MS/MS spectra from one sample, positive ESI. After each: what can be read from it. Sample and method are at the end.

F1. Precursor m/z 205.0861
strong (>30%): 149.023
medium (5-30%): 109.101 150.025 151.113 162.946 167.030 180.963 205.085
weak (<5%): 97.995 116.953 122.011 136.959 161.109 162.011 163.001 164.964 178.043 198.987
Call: Ion formula probably C12H13O3+. RT = 13.0 min.
Fragment ions: 149.023 = C8H5O3+; 205.085 = C12H13O3+ precursor
Candidates for C12H14O4 [M+H-H2O]+, with the chance of each: Diethyl phthalate, CCOC(=O)c1ccccc1C(=O)OCC (17%); other (83%)

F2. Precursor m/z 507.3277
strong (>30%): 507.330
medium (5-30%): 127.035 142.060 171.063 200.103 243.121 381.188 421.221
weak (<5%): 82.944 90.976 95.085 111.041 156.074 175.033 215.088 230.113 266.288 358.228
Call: Ion formula probably C29H47O7+. RT = 13.4 min

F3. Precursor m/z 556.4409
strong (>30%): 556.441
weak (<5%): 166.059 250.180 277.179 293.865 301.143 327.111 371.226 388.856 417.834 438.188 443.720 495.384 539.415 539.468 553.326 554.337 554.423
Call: Ion formula probably C28H62NO9+. A better scan would help confirm this. RT = 13.6 min

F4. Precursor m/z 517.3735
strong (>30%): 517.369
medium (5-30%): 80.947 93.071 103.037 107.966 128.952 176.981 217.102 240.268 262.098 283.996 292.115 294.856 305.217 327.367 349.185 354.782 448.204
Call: Composition C26H54NaO8+; not identified further. This ion alone may not settle the call. RT = 13.8 min

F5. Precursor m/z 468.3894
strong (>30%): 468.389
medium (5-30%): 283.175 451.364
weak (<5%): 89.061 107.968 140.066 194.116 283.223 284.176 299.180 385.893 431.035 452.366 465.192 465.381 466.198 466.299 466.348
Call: Tentatively Hexaethylene glycol monododecyl ether, CCCCCCCCCCCCOCCOCCOCCOCCOCCOCCO or a related isomer (C24H50O7, [M+NH4]+). RT = 13.8 min.
Fragment ions: 283.175 = C12H27O7+; 451.364 = C24H51O7+; 468.389 = C24H54NO7+ precursor
Candidates for C24H50O7 [M+NH4]+, with the chance of each: Hexaethylene glycol monododecyl ether, CCCCCCCCCCCCOCCOCCOCCOCCOCCOCCO (66%); other (34%)

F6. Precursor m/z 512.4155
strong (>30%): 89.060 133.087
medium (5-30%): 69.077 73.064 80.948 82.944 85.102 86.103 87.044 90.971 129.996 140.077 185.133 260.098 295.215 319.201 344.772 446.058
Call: Ion formula probably C26H58NO8+. Some main peaks are unassigned, so the spectrum may be mixed. RT = 14.0 min

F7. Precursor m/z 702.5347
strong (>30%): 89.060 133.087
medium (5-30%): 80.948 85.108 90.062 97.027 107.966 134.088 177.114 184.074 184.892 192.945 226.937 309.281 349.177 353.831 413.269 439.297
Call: Ion formula probably C35H76NO12+. RT = 14.4 min.
Fragment ions: 89.060 = C4H9O2+; 133.087 = C6H13O3+; 184.074 = C9H12O4+•
Candidates for C35H72O12 [M+NH4]+, with the chance of each: CCCCCCCCCCCCCOCCOCCOCCOCCOCCOCCOCCOCCOCCOCCOCCO (19%); other (81%)

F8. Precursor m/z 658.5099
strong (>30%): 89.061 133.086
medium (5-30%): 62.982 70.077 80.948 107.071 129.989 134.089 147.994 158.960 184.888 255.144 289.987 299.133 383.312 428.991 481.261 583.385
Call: Ion formula probably C33H72NO11+. RT = 14.4 min.
Fragment ions: 89.061 = C4H9O2+; 107.071 = C4H11O3+; 129.989 = C4H2O5+•; 133.086 = C6H13O3+; 255.144 = C10H23O7+; 299.133 = C11H23O9+
Candidates for C33H68O11 [M+NH4]+, with the chance of each: C13-Alcohol-10-ethoxylate, CCCCCCCCCCCCCOCCOCCOCCOCCOCCOCCOCCOCCOCCOCCO (29%); CCCCCCCOCCOCCOCCOCCOCCOCCOCCOCCOCCOCCOCCCCCC (4%); CCCCCCCCOCCOCCOCCOCCOCCOCCOCCOCCOCCOCCOCCCCC (3%); other (64%)

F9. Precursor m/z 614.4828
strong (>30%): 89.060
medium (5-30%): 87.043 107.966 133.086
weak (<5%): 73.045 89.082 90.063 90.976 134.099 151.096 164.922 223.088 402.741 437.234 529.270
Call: Ion formula probably C31H68NO10+. RT = 14.5 min.
Fragment ions: 89.060 = C4H9O2+; 133.086 = C6H13O3+
Candidates for C31H64O10 [M+NH4]+, with the chance of each: CCCCCCCCCCCCCOCCOCCOCCOCCOCCOCCOCCOCCOCCO (19%); other (81%)

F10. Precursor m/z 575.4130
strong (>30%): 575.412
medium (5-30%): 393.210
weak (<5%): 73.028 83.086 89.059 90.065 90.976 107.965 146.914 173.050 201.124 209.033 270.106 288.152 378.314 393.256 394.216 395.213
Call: Ion C29H60NaO9+, likely [M+Na]+ of C29H60O9; structure open. Class: Organooxygen compounds. This ion alone may not settle the call. RT = 14.5 min.
Fragment ions: 73.028 = C3H5O2+; 83.086 = C6H11+; 89.059 = C4H9O2+; 393.210 = C16H34NaO9+; 575.412 = C29H60NaO9+ precursor

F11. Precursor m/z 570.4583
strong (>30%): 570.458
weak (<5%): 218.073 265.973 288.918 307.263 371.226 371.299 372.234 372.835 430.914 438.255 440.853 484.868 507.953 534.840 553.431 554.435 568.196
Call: Composition C29H64NO9+; not identified further. A better scan would help confirm this. RT = 14.6 min

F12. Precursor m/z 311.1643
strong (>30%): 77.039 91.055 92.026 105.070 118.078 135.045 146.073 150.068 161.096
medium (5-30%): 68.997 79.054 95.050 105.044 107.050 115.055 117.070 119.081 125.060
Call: Likely Avobenzone, COc1ccc(C(=O)CC(=O)c2ccc(C(C)(C)C)cc2)cc1 or a close isomer (C20H22O3, [M+H]+). Class: Linear 1,3-diarylpropanoids. RT = 15.0 min.
Fragment ions: 68.997 = C3HO2+; 77.039 = C6H5+; 79.054 = C6H7+; 91.055 = C7H7+; 92.026 = C6H4O+•; 95.050 = C6H7O+; 105.070 = C8H9+; 107.050 = C7H7O+; 117.070 = C9H9+; 118.078 = C9H10+•; 125.060 = C7H9O2+; 135.045 = C8H7O2+; 146.073 = C10H10O+•; 150.068 = C9H10O2+•; 161.096 = C11H13O+
Candidates for C20H22O3 [M+H]+, with the chance of each: Avobenzone, COc1ccc(C(=O)CC(=O)c2ccc(C(C)(C)C)cc2)cc1 (18%); other (82%)

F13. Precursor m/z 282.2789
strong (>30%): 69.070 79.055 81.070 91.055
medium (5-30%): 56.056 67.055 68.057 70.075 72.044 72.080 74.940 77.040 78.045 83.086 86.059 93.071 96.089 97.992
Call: Ion formula probably C18H36NO+. RT = 15.3 min.
Fragment ions: 69.070 = C5H9+; 72.044 = C3H6NO+; 78.045 = C6H6+•; 79.055 = C6H7+; 81.070 = C6H9+; 83.086 = C6H11+; 86.059 = C4H8NO+; 91.055 = C7H7+; 93.071 = C7H9+

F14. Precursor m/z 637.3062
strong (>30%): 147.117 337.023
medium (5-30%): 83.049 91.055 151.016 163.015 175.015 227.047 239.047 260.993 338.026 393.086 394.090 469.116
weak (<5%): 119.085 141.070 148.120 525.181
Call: Ion formula probably C33H51O8P2+. A better scan would help confirm this. RT = 15.6 min.
Fragment ions: 83.049 = C5H7O+; 91.055 = C7H7+; 141.070 = C11H9+; 147.117 = C11H15+; 151.016 = C4H8O4P+; 163.015 = C5H8O4P+; 175.015 = C6H8O4P+; 227.047 = C10H12O4P+; 239.047 = C11H12O4P+; 260.993 = C5H11O8P2+; 337.023 = C11H15O8P2+; 393.086 = C15H23O8P2+; 469.116 = C21H27O8P2+; 525.181 = C25H35O8P2+
Candidates for C33H50O8P2 [M+H]+, with the chance of each: CC(C)(C)c1ccc(OP2(=O)OCC3(CO2)COP(=O)(Oc2ccc(C(C)(C)C)cc2C(C)(C)C)OC3)c(C(C)(C)C)c1 (30%); other (70%)

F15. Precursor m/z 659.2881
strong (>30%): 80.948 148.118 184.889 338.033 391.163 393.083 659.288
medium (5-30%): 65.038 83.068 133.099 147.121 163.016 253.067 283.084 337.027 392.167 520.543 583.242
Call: Ion formula probably C33H50NaO8P2+. This ion alone may not settle the call. RT = 15.6 min

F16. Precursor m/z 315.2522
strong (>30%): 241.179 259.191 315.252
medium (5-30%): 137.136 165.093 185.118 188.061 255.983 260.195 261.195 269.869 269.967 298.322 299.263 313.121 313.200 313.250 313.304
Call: Tentatively Dibutyl sebacate, CCCCOC(=O)CCCCCCCCC(=O)OCCCC (C18H34O4, [M+H]+). Class: Fatty Acyls. RT = 15.7 min.
Fragment ions: 185.118 = C10H17O3+; 241.179 = C14H25O3+; 259.191 = C14H27O4+; 315.252 = C18H35O4+ precursor
Candidates for C18H34O4 [M+H]+, with the chance of each: Dibutyl sebacate, CCCCOC(=O)CCCCCCCCC(=O)OCCCC (57%); other (43%)

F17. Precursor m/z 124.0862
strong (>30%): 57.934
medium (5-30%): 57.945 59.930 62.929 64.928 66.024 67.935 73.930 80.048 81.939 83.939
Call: Ion formula probably C6H10N3+. A better scan would help confirm this. Some main peaks are unassigned, so the spectrum may be mixed. RT = 16.0 min

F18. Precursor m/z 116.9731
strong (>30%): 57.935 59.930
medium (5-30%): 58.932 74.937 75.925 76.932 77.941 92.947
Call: Reads as inorganic or metal-containing ion. RT = 16.0 min

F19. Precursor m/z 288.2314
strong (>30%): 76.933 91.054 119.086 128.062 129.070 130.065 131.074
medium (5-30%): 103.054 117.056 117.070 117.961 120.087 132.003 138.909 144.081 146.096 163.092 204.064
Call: Ion formula probably C19H30NO+. RT = 16.3 min.
Fragment ions: 91.054 = C7H7+; 103.054 = C8H7+; 117.070 = C9H9+; 119.086 = C9H11+; 128.062 = C10H8+•; 129.070 = C10H9+; 130.065 = C9H8N+; 144.081 = C10H10N+; 146.096 = C10H12N+

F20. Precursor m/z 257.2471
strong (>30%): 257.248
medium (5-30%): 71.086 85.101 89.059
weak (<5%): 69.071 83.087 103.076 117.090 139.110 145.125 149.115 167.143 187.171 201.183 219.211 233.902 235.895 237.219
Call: Composition C16H33O2+; not identified further. RT = 16.3 min

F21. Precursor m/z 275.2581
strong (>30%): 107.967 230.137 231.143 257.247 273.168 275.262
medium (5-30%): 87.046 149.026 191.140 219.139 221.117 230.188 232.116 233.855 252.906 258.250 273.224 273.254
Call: Ion formula probably C16H35O3+. This ion alone may not settle the call. Some main peaks are unassigned, so the spectrum may be mixed. RT = 16.4 min

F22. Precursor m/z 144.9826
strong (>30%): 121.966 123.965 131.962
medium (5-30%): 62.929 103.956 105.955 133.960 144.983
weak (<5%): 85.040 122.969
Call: Reads as inorganic or metal-containing ion. RT = 16.5 min

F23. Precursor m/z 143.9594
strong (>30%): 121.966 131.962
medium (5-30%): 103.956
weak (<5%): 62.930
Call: Reads as inorganic or metal-containing ion. RT = 16.9 min

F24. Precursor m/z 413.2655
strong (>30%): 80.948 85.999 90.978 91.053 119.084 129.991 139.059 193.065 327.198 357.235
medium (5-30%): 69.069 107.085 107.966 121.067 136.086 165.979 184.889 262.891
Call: Ion formula probably C24H38NaO4+. The call may need more than this one scan. RT = 17.0 min

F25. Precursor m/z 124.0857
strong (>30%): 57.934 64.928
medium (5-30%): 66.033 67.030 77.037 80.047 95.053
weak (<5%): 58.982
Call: Ion formula probably C6H10N3+. Some main peaks are unassigned, so the spectrum may be mixed. RT = 17.1 min

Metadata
Instrument: impact
Study design: Penicillium camemberti was grown on cheese curd agar with either E. coli or Pseudomonas psychrophila to study how bacterial partners change fungal metabolites.
Run details: method: RP UPLC C18, Bruker impact II qTOF; run type: blank
Dataset: qTOF data for P. camemberti grown with E. coli or P. psychrophila
Tags: cheese, fungi
Accession: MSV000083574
